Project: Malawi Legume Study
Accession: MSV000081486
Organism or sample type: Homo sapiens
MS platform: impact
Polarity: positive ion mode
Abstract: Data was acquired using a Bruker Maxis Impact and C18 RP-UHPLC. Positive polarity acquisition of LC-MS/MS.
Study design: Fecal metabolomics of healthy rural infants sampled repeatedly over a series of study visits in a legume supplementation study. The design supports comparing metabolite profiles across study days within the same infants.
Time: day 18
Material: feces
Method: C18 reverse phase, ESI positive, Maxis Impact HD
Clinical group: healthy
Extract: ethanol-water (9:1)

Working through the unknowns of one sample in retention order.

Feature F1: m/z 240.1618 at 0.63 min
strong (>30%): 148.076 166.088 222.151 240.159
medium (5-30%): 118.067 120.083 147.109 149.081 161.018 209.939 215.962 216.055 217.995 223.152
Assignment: Composition C13H22NO3+; not identified further. This scan alone may not settle the call.

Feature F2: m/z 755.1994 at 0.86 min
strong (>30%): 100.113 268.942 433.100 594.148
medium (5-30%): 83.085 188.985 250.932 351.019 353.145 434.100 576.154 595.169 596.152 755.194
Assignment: By mass alone: 100.113 C6H14N+, 83.085 C6H11+.

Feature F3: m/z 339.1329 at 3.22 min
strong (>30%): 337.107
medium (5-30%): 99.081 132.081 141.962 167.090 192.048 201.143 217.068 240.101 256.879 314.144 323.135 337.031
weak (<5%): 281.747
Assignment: Composition C17H20N2NaO4+; not identified further. Another ion of the same compound would help confirm this. Much of the strong signal is not assigned to this ion.

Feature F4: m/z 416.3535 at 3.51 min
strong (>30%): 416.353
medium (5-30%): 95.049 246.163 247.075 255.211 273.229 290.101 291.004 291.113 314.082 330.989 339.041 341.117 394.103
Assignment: Tentative composition C27H46NO2+. Possibly formed in the source.

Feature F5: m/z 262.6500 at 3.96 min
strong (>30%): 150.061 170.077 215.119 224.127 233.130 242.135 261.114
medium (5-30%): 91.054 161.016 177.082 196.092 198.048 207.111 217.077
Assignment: Unknown.

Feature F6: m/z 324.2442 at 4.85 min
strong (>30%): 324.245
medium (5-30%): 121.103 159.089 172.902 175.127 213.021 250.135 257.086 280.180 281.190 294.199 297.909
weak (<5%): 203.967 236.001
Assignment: Tentative composition C21H30N3+.

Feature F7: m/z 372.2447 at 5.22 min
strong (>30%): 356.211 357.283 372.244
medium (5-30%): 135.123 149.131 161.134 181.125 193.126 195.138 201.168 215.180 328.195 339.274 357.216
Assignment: Composition C25H30N3+; not identified further. This scan alone may not settle the call.

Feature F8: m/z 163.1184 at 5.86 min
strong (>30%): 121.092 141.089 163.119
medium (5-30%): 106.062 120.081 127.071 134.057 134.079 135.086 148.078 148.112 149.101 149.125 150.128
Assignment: Unassigned.

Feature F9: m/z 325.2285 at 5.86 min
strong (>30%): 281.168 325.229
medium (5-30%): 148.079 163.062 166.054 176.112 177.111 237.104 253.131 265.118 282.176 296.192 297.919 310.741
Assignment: Tentative composition C21H29N2O+. This scan alone may not settle the call. Much of the strong signal is not assigned to this ion.

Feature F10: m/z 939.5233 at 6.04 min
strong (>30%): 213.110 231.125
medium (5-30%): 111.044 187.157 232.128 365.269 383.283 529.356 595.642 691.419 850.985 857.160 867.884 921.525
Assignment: Tentative composition C45H79O20+. This scan alone may not settle the call.
Peak assignments: 111.044: C6H7O2+; 231.125: C11H19O5+; 365.269: C22H37O4+; 529.356: C25H53O11+
Structure candidates for C45H78O20 [M+H]+, most likely first: CCCCCC1CCCCCCCCCC(=O)OC2C(OC(C)C(O)C2OC(=O)C(C)C(C)O)OC2C(O)C(C)OC(OC3C(O1)OC(C)C(O)C3O)C2OC1OC(C)C(O)C(O)C1O 13%; Scammonin ii, CCCCCC1CCCCCCCCCC(=O)OC2C(OC3OC(C)C(O)C(O)C3O)C(C)OC(OC3C(OC(CO)C(O)C3O)OC3C(O1)OC(C)C(O)C3O)C2OC(=O)C(C)CC 11%; not listed 76%
